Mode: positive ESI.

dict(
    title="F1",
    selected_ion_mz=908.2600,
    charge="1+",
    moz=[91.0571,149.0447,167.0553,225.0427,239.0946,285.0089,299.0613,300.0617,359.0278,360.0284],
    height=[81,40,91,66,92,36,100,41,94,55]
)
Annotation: Reads as siloxane background ion. Confidence 0.95. Eluted at 1489 s.

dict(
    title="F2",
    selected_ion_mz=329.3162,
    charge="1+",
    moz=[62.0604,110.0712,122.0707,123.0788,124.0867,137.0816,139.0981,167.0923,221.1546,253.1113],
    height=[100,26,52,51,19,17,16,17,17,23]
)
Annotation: Tentative composition C19H41N2O2+. Eluted at 1225 s.

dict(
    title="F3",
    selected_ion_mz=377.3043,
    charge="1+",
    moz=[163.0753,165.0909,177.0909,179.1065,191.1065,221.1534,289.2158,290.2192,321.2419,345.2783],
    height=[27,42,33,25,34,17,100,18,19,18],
    label=["C10H11O2+","C10H13O2+","C11H13O2+","C11H15O2+ (C13H26O lost)","C12H15O2+ (C12H26O lost)","C14H21O2+ (C10H20O lost)","C19H29O2+ (C5H12O lost)","","C20H33O3+ (C4H8 lost)","C23H37O2+ (CH4O lost)"]
)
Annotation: Ion C24H41O3+, likely [M+H]+ of C24H40O3; structure open. Confidence 0.85. Eluted at 1292 s.

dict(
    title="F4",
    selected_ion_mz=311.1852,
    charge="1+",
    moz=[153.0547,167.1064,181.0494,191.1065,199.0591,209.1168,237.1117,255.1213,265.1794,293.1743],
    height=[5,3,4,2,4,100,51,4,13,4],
    label=["C8H9O3+ (C9H18O2 lost)","","C9H9O4+ (C8H18O lost)","","","C12H17O3+ (C5H10O2 lost)","C13H17O4+ (C4H10O lost)","","C16H25O3+ (CH2O2 lost)","C17H25O4+ (H2O lost)"]
)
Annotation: Ion C17H27O5+, likely [M+H]+ of C17H26O5; structure open. Confidence 0.82. Eluted at 1209 s.

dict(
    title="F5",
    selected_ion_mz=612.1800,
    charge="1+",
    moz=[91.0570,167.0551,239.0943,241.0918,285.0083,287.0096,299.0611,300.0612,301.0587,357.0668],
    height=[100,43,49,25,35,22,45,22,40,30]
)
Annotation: Formula: undetermined. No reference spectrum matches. Eluted at 1332 s.

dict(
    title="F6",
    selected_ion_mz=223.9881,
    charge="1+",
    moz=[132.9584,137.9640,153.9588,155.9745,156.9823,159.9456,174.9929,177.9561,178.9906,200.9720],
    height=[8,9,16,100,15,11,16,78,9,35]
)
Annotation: Reads as inorganic or metal-containing ion. Confidence 0.80. Eluted at 1494 s.

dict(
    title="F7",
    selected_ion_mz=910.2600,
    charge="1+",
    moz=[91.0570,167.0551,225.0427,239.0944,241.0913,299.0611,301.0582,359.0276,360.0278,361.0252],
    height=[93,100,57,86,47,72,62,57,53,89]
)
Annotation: Formula: undetermined. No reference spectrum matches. Eluted at 1304 s.

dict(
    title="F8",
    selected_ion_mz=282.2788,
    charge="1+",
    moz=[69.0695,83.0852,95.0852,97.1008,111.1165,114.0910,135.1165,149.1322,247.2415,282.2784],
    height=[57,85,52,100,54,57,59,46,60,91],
    label=["C5H9+","C6H11+ (C12H25NO lost)","C7H11+ (C11H25NO lost)","C7H13+ (C11H23NO lost)","C8H15+ (C10H21NO lost)","C6H12NO+ (C12H24 lost)","C10H15+ (C8H21NO lost)","C11H17+ (C7H19NO lost)","C18H31+ (H2O + NH3 lost)","C18H36NO+ (precursor)"]
)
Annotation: Tentatively the lipid FA 18:1 amide (C18H35NO, [M+H]+). Confidence 0.52. Eluted at 1237 s.

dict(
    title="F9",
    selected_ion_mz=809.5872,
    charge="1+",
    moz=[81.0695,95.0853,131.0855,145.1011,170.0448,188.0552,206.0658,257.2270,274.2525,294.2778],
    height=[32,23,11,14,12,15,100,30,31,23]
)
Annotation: Small ions: 170.0448 C7H8NO4+, 145.1011 C11H13+, 131.0855 C10H11+, 95.0853 C7H11+, 81.0695 C6H9+. Formula: undetermined. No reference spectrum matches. Eluted at 1203 s.

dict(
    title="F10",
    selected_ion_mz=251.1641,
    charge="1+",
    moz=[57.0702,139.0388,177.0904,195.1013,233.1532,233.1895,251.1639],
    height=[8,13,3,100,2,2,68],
    label=["C4H9+ (C11H14O3 lost)","C7H7O3+ (C8H16 lost)","","C11H15O3+ (C4H8 lost)","","","C15H23O3+ (precursor)"]
)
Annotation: [M+H]+ of C15H22O3; a weak lead is 3,5-Di-Tert-Butyl-4-Hydroxybenzoic Acid, CC(C)(C)c1cc(C(=O)O)cc(C(C)(C)C)c1O or something close to it. Class: Benzene and substituted derivatives. Confidence 0.57. Eluted at 1207 s.
Structure candidates for C15H22O3 [M+H]+, most likely first: 3,5-Di-Tert-Butyl-4-Hydroxybenzoic Acid, CC(C)(C)c1cc(C(=O)O)cc(C(C)(C)C)c1O, p=28%; other, p=72%

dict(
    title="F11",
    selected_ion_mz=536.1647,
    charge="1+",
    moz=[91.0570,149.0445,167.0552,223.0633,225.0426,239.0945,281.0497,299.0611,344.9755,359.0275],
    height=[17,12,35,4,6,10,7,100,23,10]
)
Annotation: Reads as siloxane background ion. Confidence 0.95. Eluted at 1438 s.

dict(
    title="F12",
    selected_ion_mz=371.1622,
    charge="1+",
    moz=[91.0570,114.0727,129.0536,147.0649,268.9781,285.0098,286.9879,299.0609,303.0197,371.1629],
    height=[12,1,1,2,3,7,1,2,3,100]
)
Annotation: Reads as siloxane background ion. Confidence 0.95. Eluted at 1243 s.

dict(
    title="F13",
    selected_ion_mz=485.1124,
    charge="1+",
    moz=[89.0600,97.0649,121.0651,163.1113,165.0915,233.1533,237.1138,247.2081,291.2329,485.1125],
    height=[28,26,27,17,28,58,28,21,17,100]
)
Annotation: Small ions: 163.1113 C11H15O+, 121.0651 C8H9O+, 97.0649 C6H9O+, 89.0600 C4H9O2+. Commonly read as 89.0600 (polyethylene glycol unit), though other structures fit. Formula: undetermined. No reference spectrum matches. Eluted at 1216 s.

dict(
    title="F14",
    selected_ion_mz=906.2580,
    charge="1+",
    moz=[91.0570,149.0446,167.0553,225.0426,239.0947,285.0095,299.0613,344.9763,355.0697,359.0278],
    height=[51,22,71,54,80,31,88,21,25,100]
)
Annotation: Reads as siloxane background ion. Confidence 0.95. Eluted at 1238 s.

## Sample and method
Source: Ostreopsis
Instrument: LTQ Orbitrap Elite
Study design: Non-targeted LC-MS/MS of the exometabolome of an Ostreopsis dinoflagellate culture. Supernatant was extracted on PPL cartridges at pH 2 and pH 8 and compared with blanks and a palytoxin standard.
Extract: PPL solid phase extraction at pH 8
Material: culture supernatant
Dataset: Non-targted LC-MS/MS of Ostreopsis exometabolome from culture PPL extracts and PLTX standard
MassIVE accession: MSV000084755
